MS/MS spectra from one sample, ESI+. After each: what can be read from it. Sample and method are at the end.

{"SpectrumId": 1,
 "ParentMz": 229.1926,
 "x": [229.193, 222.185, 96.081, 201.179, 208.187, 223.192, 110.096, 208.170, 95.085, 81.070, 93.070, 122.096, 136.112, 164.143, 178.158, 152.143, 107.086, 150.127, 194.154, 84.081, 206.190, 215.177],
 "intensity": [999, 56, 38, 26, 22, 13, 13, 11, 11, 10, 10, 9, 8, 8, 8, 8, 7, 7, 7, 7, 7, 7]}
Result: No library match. No confident formula. Low-mass fragments fit 152.143 C10H18N+, 110.096 C7H12N+, 107.086 C8H11+, 96.081 C6H10N+, 95.085 C7H11+, 93.070 C7H9+, 84.081 C5H10N+, 81.070 C6H9+. Retention 4.3 min.

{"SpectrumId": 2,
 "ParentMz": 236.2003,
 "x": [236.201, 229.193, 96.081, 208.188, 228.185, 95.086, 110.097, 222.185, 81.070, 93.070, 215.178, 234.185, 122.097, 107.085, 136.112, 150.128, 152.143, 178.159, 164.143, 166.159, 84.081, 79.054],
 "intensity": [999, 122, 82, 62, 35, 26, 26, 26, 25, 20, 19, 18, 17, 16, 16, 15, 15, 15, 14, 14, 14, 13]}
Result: Tentative composition C15H26NO+. Estimated probability 0.88. Retention 4.3 min.
Fragment ions: 236.201 precursor; 222.185 C14H24NO+ (loss of CH2); 178.159 C12H20N+ (loss of C3H6O); 166.159 C11H20N+ (loss of C4H6O); 164.143 C11H18N+ (loss of C4H8O); 152.143 C10H18N+ (loss of C5H8O); 150.128 C10H16N+ (loss of C5H10O); 136.112 C9H14N+; 122.097 C8H12N+; 110.097 C7H12N+; 107.085 C8H11+; 96.081 C6H10N+; 95.086 C7H11+; 93.070 C7H9+; 84.081 C5H10N+; 81.070 C6H9+; 79.054 C6H7+

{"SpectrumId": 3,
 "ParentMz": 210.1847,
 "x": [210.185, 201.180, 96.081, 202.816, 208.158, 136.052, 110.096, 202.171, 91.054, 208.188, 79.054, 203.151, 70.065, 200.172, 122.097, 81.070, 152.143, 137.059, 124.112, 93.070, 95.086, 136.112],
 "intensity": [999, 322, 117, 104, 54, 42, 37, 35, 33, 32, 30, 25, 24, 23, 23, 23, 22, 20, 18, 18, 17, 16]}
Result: Tentative composition C13H24NO+. Retention 4.3 min.

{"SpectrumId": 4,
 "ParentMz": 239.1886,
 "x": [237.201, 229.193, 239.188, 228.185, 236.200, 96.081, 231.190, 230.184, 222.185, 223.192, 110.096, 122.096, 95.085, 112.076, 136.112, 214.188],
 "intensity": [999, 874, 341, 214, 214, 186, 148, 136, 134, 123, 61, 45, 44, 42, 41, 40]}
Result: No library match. No confident formula. Low-mass fragments fit 96.081 C6H10N+. Retention 4.3 min.

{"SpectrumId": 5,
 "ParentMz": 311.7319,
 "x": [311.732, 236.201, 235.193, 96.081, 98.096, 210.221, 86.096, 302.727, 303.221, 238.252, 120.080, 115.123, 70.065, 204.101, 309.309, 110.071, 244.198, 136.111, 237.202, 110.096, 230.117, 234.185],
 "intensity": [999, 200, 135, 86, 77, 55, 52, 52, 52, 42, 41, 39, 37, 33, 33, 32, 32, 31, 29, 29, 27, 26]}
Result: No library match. No confident formula. Low-mass fragments fit 110.096 C7H12N+, 98.096 C6H12N+, 96.081 C6H10N+, 86.096 C5H12N+, 70.065 C4H8N+. Commonly read as 86.096 (leucine or isoleucine immonium), 70.065 (proline immonium), though other structures fit. Retention 4.3 min.

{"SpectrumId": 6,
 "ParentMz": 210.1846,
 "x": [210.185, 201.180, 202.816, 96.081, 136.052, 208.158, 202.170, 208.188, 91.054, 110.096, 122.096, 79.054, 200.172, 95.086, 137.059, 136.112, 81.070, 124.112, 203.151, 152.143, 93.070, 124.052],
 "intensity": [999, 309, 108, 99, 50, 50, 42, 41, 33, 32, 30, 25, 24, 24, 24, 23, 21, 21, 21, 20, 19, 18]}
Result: Tentative composition C13H24NO+. Retention 4.3 min.

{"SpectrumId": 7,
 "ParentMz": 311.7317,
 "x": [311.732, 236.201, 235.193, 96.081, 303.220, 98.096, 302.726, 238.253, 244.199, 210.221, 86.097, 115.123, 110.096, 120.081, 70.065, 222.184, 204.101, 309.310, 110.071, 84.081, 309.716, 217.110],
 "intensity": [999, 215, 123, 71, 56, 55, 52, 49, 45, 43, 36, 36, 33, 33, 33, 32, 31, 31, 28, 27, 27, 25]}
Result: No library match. No confident formula. Low-mass fragments fit 110.096 C7H12N+, 98.096 C6H12N+, 96.081 C6H10N+, 86.097 C5H12N+, 84.081 C5H10N+, 70.065 C4H8N+. Commonly read as 86.097 (leucine or isoleucine immonium), 70.065 (proline immonium), though other structures fit. Retention 4.4 min.

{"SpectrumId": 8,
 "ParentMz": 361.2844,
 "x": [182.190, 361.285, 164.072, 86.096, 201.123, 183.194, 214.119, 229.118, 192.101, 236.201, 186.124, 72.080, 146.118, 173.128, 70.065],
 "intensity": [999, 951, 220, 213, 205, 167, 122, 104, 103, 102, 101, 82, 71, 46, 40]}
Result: Tentative composition C22H37N2O2+. This spectrum alone may not be enough to confirm it. Estimated probability 0.57. Retention 4.4 min.
Fragment ions: 361.285 precursor; 236.201 C15H26NO+; 192.101 C11H14NO2+; 182.190 C12H24N+; 173.128 C8H17N2O2+; 164.072 C9H10NO2+; 146.118 C7H16NO2+; 86.096 C5H12N+; 72.080 C4H10N+; 70.065 C4H8N+

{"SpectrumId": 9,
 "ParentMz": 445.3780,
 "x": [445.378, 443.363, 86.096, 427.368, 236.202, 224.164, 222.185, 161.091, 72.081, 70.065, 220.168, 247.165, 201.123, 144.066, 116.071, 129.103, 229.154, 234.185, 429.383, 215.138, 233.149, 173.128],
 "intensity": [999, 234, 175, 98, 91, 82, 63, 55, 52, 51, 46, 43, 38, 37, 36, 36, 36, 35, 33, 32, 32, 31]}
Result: Ion C28H49N2O2+, likely [M+H]+ of C28H48N2O2; structure open. Estimated probability 0.87. Retention 4.4 min.
Fragment ions: 445.378 precursor; 427.368 C28H47N2O+ (loss of H2O); 236.202 C15H26NO+; 234.185 C15H24NO+; 224.164 C13H22NO2+; 222.185 C14H24NO+; 220.168 C14H22NO+; 173.128 C8H17N2O2+; 129.103 C6H13N2O+; 116.071 C5H10NO2+; 86.096 C5H12N+; 72.081 C4H10N+; 70.065 C4H8N+

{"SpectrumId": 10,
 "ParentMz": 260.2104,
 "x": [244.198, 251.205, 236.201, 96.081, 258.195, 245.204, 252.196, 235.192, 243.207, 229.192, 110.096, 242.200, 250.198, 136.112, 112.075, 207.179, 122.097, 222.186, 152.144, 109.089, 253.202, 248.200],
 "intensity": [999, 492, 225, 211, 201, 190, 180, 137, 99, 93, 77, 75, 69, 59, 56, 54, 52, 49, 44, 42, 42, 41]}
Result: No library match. No confident formula. Low-mass fragments fit 136.112 C9H14N+, 122.097 C8H12N+, 110.096 C7H12N+, 96.081 C6H10N+. Retention 4.4 min.

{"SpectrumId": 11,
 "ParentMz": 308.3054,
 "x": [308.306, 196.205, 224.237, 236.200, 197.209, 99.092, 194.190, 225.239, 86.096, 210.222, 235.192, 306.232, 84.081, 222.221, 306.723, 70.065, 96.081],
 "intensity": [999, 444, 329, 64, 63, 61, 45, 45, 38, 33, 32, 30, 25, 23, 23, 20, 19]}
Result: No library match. Candidate ion formulas, none certain: C19H38N3+ (69% of fragment height). Assuming C19H38N3+: assigned ions: 224.237 C15H30N+, 222.221 C15H28N+, 210.222 C14H28N+, 196.205 C13H26N+, 194.190 C13H24N+, 99.092 C5H11N2+, 96.081 C6H10N+, 86.096 C5H12N+, 84.081 C5H10N+, 70.065 C4H8N+. Retention 4.4 min.

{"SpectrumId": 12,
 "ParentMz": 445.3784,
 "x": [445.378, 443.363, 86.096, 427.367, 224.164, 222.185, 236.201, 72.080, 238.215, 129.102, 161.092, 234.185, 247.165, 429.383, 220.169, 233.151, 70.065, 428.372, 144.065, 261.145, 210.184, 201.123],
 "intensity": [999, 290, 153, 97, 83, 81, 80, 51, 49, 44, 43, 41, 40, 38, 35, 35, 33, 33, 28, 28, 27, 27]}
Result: Ion C28H49N2O2+, likely [M+H]+ of C28H48N2O2; structure open. Estimated probability 0.89. Retention 4.4 min.
Fragment ions: 445.378 precursor; 427.367 C28H47N2O+ (loss of H2O); 238.215 C15H28NO+; 236.201 C15H26NO+; 234.185 C15H24NO+; 224.164 C13H22NO2+; 222.185 C14H24NO+; 220.169 C14H22NO+; 210.184 C13H24NO+; 129.102 C6H13N2O+; 86.096 C5H12N+; 72.080 C4H10N+; 70.065 C4H8N+

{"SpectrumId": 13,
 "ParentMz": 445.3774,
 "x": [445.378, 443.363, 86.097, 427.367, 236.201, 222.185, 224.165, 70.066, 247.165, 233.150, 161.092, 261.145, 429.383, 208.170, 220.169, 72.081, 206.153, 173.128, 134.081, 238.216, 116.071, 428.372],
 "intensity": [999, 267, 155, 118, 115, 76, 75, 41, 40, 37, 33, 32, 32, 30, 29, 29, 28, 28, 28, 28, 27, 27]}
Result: Ion C28H49N2O2+, likely [M+H]+ of C28H48N2O2; structure open. Estimated probability 0.89. Retention 4.4 min.
Fragment ions: 445.378 precursor; 427.367 C28H47N2O+ (loss of H2O); 238.216 C15H28NO+; 236.201 C15H26NO+; 224.165 C13H22NO2+; 222.185 C14H24NO+; 220.169 C14H22NO+; 208.170 C13H22NO+; 206.153 C13H20NO+; 173.128 C8H17N2O2+; 116.071 C5H10NO2+; 86.097 C5H12N+; 72.081 C4H10N+; 70.066 C4H8N+

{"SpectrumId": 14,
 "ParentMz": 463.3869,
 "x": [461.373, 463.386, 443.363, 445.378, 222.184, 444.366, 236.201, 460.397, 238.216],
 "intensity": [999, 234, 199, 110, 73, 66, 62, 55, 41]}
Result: Ion C28H51N2O3+, likely [M+H]+ of C28H50N2O3; structure open. Retention 4.4 min.

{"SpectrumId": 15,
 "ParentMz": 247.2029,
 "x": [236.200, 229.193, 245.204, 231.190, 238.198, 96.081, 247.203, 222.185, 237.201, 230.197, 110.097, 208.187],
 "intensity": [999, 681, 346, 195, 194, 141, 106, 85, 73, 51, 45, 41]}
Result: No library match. No confident formula. Mass differences fit H2O to 229.193. Retention 4.5 min.

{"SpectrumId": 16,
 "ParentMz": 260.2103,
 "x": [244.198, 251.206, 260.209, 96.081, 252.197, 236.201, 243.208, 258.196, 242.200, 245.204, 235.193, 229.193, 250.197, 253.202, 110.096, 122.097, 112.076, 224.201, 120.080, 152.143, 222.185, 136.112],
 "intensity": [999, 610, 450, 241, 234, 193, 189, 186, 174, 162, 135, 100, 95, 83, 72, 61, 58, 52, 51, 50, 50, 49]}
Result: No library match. No confident formula. Mass differences fit H2O to 242.200. Low-mass fragments fit 152.143 C10H18N+, 122.097 C8H12N+, 110.096 C7H12N+, 96.081 C6H10N+. Retention 4.5 min.

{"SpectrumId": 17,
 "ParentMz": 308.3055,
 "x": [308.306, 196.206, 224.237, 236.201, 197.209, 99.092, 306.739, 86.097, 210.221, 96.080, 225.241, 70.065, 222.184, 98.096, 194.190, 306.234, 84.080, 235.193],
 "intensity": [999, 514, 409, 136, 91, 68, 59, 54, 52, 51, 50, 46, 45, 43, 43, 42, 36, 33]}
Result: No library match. Candidate ion formulas, none certain: C19H38N3+ (64% of fragment height). Low-mass fragments fit 99.092 C5H11N2+, 98.096 C6H12N+, 86.097 C5H12N+, 84.080 C5H10N+, 70.065 C4H8N+. Retention 4.5 min.

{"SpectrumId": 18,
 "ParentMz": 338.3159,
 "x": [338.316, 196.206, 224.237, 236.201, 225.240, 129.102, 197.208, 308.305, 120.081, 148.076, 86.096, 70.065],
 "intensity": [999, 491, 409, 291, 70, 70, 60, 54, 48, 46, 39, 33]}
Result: Tentative composition C20H40N3O+. Estimated probability 0.63. Retention 4.5 min.
Fragment ions: 338.316 precursor; 308.305 C19H38N3+ (loss of CH2O); 236.201 C15H26NO+; 224.237 C15H30N+; 196.206 C13H26N+; 148.076 C9H10NO+; 129.102 C6H13N2O+; 86.096 C5H12N+; 70.065 C4H8N+

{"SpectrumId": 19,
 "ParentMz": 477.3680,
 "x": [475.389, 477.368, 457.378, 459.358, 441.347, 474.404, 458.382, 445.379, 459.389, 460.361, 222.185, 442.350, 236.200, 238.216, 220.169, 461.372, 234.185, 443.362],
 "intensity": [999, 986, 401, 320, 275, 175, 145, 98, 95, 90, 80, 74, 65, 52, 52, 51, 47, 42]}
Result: Ion C28H49N2O4+, likely [M+H]+ of C28H48N2O4; structure open. Retention 4.5 min.

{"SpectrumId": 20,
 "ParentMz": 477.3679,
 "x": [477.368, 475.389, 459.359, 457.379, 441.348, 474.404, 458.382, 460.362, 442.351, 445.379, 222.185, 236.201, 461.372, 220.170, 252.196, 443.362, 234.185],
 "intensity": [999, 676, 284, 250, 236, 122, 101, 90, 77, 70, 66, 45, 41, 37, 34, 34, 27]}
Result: Ion C28H49N2O4+, likely [M+H]+ of C28H48N2O4; structure open. Retention 4.5 min.

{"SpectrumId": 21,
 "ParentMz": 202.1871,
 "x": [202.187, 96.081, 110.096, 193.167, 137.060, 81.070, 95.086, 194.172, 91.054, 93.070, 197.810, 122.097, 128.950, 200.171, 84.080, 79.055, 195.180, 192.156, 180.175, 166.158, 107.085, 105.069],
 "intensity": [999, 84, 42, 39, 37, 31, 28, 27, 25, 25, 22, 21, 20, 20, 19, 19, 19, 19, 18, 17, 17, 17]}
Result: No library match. No confident formula. Retention 4.5 min.

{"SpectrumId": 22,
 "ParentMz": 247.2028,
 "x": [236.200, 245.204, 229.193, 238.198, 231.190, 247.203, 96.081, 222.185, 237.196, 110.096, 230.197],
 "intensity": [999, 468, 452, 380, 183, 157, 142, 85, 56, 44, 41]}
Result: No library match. No confident formula. Mass differences fit H2O to 229.193. Retention 4.5 min.

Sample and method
Sample origin: Xestospongia (sponge)
Study design: Marine sponges of many genera from several tropical locations were profiled by LC-MS/MS to study bromotyrosine alkaloids and their link to the microbiome. The design is observational, comparing sponge genera, with technical replicate injections per specimen.
Setting: Solomon Islands
Material: frozen sponge tissue
Extract: dichloromethane-methanol (1:1)
Method: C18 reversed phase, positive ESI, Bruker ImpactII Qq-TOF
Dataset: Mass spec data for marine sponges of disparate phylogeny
